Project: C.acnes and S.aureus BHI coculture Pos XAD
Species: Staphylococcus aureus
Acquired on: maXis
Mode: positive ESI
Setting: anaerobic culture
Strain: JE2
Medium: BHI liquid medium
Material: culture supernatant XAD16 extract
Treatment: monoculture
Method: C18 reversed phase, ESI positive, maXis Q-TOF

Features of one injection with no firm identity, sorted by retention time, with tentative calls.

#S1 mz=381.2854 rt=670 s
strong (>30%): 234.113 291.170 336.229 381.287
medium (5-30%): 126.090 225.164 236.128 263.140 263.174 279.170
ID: Ion C20H37N4O3+, likely [M+H]+ of C20H36N4O3; structure open. Confidence 0.81.
Assigned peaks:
  381.287: C20H37N4O3+ precursor
  336.229: C18H30N3O3+ (loss of C2H7N)
  279.170: C15H23N2O3+
  263.174: C15H23N2O2+
  236.128: C13H18NO3+
  225.164: C17H21+
Structure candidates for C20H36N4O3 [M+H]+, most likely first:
  CCCCN1C(=O)C(CC(=O)NCCCN(C)C)CC(C(=O)N(C)C)=C1C (11%)
  something else (89%)

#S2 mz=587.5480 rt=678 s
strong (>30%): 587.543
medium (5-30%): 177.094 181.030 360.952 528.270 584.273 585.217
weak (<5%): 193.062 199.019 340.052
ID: Best ion formula, uncertain: C36H72N2NaO2+. This ion alone may not settle the call.

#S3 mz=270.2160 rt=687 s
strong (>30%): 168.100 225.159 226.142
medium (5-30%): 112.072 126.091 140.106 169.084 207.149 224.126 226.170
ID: Best ion formula, uncertain: C14H28N3O2+. This scan alone may not settle the call.

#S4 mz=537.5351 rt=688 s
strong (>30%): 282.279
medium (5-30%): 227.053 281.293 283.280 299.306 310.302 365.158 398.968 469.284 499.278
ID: [M+H]+ of C34H68N2O2; a weak lead is N-[2-(hexadecanoylamino)ethyl]hexadecanamide, CCCCCCCCCCCCCCCC(=O)NCCNC(=O)CCCCCCCCCCCCCCC or something close to it. Confidence 0.68.
Assigned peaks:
  299.306: C18H39N2O+
  282.279: C18H36NO+
  281.293: C18H37N2+
Structure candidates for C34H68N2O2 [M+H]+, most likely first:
  N-[2-(hexadecanoylamino)ethyl]hexadecanamide, CCCCCCCCCCCCCCCC(=O)NCCNC(=O)CCCCCCCCCCCCCCC (68%)
  something else (32%)

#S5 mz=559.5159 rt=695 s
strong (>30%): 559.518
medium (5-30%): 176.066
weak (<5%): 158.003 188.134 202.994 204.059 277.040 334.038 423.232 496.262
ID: The ion is C34H68N2NaO2+. This ion alone may not settle the call.

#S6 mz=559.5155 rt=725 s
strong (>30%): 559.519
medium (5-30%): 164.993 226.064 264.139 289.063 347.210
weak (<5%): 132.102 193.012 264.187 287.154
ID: The ion is C34H68N2NaO2+. This ion alone may not settle the call.

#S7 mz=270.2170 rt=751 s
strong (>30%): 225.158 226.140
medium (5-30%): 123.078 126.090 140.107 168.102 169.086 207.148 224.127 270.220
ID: Best ion formula, uncertain: C14H28N3O2+. Confidence 0.86.
Assigned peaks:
  270.220: C14H28N3O2+ precursor
  225.158: C12H21N2O2+ (loss of C2H7N)
  207.148: C12H19N2O+ (loss of C2H9NO)
  168.102: C9H14NO2+
  140.107: C8H14NO+
  126.090: C7H12NO+
  123.078: C6H9N3+•

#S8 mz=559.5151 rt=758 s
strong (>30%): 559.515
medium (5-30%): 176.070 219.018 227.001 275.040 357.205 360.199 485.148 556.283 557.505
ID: The ion is C34H68N2NaO2+. This ion alone may not settle the call.

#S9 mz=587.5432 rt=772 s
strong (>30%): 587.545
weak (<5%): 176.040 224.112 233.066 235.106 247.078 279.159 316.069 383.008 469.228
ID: Best ion formula, uncertain: C36H72N2NaO2+. This ion alone may not settle the call.

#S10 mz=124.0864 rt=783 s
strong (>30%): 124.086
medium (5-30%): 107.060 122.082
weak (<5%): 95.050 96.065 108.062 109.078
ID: The ion is C6H10N3+. This scan alone may not settle the call.

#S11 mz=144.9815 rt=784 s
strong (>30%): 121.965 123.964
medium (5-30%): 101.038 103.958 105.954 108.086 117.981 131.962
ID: Reads as inorganic or metal-containing ion. Confidence 0.80.

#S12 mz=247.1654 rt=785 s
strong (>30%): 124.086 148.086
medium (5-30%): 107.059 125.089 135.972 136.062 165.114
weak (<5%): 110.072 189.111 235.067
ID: Best ion formula, uncertain: C12H19N6+. This scan alone may not settle the call. Confidence 0.85.
Assigned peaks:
  148.086: C8H10N3+ (loss of C4H9N3)
  124.086: C6H10N3+

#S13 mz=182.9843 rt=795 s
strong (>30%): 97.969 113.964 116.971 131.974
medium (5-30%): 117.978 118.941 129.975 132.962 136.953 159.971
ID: Reads as inorganic or metal-containing ion. Confidence 0.80.
